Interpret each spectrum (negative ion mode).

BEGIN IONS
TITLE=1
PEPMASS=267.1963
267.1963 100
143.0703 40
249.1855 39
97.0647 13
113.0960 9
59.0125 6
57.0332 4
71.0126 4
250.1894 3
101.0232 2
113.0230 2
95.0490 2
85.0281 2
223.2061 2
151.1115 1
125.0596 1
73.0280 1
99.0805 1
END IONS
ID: Best ion formula, uncertain: C16H27O3-. This spectrum alone may not be enough to confirm it. Energy setting: 27.5.

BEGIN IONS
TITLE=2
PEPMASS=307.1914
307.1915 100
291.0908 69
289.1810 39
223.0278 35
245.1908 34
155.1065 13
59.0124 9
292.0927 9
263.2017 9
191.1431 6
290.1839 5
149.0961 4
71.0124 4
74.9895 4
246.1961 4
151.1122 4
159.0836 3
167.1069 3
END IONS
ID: Composition C18H27O4-; not identified further. Energy setting: 27.5.

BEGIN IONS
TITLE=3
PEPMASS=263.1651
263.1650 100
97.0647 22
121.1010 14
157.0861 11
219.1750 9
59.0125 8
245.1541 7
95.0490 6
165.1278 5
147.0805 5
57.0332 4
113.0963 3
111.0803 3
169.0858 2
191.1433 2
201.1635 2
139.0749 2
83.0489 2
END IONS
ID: Precursor loses H2O to 245.1541, CO2 to 219.1750. Formula: undetermined. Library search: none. Energy setting: 27.5.

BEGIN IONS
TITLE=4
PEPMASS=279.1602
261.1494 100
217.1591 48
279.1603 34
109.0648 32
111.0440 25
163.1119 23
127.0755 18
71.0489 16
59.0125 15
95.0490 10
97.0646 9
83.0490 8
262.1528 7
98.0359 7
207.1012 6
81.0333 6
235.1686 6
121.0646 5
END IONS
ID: Precursor loses H2O to 261.1494. Formula: undetermined. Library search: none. Energy setting: 27.5.

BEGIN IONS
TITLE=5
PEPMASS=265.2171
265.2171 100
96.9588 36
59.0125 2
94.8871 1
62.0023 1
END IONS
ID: Best ion formula, uncertain: C17H29O2-. Energy setting: 27.5.

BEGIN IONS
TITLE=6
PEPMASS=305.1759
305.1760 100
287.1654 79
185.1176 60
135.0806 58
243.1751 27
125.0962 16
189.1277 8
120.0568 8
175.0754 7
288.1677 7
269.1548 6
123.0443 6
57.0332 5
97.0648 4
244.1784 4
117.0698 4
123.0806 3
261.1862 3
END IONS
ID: Precursor loses H2O to 287.1654. Low-mass fragments fit 120.0568 C6H6N3-. Formula: undetermined. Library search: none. Energy setting: 27.5.

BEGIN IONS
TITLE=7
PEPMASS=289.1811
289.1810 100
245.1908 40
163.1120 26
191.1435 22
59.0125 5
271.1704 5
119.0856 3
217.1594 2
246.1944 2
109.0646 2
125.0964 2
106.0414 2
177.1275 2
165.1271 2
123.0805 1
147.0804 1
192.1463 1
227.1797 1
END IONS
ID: Precursor loses H2O to 271.1704, CO2 to 245.1908. Formula: undetermined. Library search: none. Energy setting: 27.5.

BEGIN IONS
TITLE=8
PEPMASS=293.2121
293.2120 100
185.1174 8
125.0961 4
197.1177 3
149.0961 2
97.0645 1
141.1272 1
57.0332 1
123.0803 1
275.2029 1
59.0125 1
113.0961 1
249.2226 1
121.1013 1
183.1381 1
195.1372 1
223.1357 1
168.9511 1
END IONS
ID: Best ion formula, uncertain: C18H29O3-. This spectrum alone may not be enough to confirm it. Energy setting: 27.5.

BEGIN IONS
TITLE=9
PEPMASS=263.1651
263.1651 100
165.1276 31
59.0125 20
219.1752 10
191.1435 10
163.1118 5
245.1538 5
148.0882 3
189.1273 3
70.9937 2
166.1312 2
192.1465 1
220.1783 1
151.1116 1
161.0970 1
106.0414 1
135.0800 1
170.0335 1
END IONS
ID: Precursor loses CO2 to 219.1752. Formula: undetermined. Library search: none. Energy setting: 27.5.

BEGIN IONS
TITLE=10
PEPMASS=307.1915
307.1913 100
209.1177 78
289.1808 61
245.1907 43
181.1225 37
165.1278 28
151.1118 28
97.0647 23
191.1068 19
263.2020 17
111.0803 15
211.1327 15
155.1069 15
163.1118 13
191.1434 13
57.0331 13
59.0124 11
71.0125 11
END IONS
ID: Precursor loses H2O to 289.1808, CO2 to 263.2020. Formula: undetermined. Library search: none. Energy setting: 27.5.

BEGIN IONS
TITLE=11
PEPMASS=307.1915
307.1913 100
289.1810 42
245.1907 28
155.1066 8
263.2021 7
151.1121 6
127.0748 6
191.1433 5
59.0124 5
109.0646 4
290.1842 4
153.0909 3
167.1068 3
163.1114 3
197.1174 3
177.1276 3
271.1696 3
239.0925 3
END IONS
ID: Precursor loses H2O to 289.1810, CO2 to 263.2021. Formula: undetermined. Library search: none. Energy setting: 27.5.

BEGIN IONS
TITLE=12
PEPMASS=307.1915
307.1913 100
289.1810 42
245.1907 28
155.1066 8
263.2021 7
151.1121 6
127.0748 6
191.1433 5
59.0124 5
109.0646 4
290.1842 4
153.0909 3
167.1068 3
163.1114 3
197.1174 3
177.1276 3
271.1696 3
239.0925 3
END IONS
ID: Precursor loses H2O to 289.1810, CO2 to 263.2021. Formula: undetermined. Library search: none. Energy setting: 27.5.

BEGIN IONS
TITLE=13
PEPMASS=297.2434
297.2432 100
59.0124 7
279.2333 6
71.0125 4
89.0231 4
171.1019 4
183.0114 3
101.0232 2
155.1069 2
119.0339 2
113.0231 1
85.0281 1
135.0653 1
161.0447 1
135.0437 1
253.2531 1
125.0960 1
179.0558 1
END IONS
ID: Composition C18H33O3-; not identified further. Energy setting: 27.5.

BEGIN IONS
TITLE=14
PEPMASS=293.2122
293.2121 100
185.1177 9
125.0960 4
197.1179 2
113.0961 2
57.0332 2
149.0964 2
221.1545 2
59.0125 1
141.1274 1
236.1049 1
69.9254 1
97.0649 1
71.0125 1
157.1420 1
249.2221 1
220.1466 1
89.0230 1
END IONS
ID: Best ion formula, uncertain: C18H29O3-. This spectrum alone may not be enough to confirm it. Energy setting: 27.5.

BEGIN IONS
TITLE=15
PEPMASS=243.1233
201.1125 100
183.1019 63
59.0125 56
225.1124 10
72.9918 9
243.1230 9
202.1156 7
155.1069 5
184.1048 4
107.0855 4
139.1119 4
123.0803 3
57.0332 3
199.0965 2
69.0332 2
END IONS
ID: Precursor loses C2H2O to 201.1125, C2H4O2 to 183.1019. Formula: undetermined. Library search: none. Energy setting: 27.5.

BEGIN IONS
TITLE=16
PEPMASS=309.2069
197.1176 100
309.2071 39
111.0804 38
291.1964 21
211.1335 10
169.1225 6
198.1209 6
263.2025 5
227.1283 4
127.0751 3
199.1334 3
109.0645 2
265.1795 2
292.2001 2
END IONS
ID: Best ion formula, uncertain: C18H29O4-. This spectrum alone may not be enough to confirm it. Energy setting: 27.5.

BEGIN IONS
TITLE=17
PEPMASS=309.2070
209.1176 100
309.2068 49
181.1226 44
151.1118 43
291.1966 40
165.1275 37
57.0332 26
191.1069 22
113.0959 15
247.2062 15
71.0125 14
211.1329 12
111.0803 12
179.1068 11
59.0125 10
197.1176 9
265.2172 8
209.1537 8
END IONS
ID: Best ion formula, uncertain: C18H29O4-. This spectrum alone may not be enough to confirm it. Energy setting: 27.5.

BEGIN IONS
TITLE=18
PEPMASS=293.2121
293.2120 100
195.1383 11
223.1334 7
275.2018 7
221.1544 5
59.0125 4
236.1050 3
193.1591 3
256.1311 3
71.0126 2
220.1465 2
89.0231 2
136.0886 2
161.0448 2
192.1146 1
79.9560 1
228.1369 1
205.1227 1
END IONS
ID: Best ion formula, uncertain: C18H29O3-. This spectrum alone may not be enough to confirm it. Energy setting: 27.5.

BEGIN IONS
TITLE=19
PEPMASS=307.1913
289.1812 100 C18H25O3- (loss of H2O)
307.1914 60 precursor
245.1909 45 C17H25O- (loss of CH2O3)
209.1176 34
185.1177 25
191.1435 23
163.1119 19
125.0963 19
137.0963 13
290.1841 13
97.0647 11
225.1131 10 C12H17O4- (loss of C6H10)
207.1022 10 C12H15O3-
70.0332 10
123.0441 9
83.0126 6
81.0334 6
59.0126 6
END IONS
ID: Best ion formula, uncertain: C18H27O4-. This spectrum alone may not be enough to confirm it. Estimated probability 0.62. Energy setting: 27.5.

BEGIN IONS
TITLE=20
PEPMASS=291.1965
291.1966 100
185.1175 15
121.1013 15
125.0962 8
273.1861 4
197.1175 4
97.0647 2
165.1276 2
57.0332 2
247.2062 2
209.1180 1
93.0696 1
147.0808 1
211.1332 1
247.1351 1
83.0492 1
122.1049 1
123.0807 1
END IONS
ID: Best ion formula, uncertain: C18H27O3-. This spectrum alone may not be enough to confirm it. Energy setting: 27.5.

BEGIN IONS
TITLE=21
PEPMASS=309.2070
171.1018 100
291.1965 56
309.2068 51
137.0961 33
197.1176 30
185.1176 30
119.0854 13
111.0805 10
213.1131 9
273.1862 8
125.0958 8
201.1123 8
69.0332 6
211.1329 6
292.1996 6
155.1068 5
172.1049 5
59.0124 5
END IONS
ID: Best ion formula, uncertain: C18H29O4-. This spectrum alone may not be enough to confirm it. Energy setting: 27.5.

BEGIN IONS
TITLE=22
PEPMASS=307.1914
289.1808 100 C18H25O3- (loss of H2O)
307.1915 51 precursor
245.1908 35 C17H25O- (loss of CH2O3)
185.1174 14
191.1435 13
163.1119 9
290.1846 7
207.1025 7 C12H15O3-
137.0965 7
225.1123 7
125.0959 6
123.0441 5
97.0283 4
59.0124 3
81.0333 3
149.0599 3
57.0330 3
271.1710 3
END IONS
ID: Best ion formula, uncertain: C18H27O4-. This spectrum alone may not be enough to confirm it. Estimated probability 0.68. Energy setting: 27.5.

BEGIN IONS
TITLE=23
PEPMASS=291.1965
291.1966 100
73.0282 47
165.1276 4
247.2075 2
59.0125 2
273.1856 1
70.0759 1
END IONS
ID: Best ion formula, uncertain: C18H27O3-. Energy setting: 27.5.

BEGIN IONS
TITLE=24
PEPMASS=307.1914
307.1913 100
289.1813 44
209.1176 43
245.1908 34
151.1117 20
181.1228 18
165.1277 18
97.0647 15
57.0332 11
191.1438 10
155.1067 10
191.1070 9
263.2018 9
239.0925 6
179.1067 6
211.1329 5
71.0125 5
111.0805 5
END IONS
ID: Best ion formula, uncertain: C18H27O4-. This spectrum alone may not be enough to confirm it. Energy setting: 27.5.

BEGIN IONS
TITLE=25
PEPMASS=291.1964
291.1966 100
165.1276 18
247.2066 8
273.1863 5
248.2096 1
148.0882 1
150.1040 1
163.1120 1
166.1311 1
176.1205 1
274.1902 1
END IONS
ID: Best ion formula, uncertain: C18H27O3-. This spectrum alone may not be enough to confirm it. Energy setting: 27.5.

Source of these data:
Study organism: Lonicera japonica
Acquired on: Q Exactive
Dataset: Reference metabolome of Lonicera japonica, several tissues, redundant spectra removed
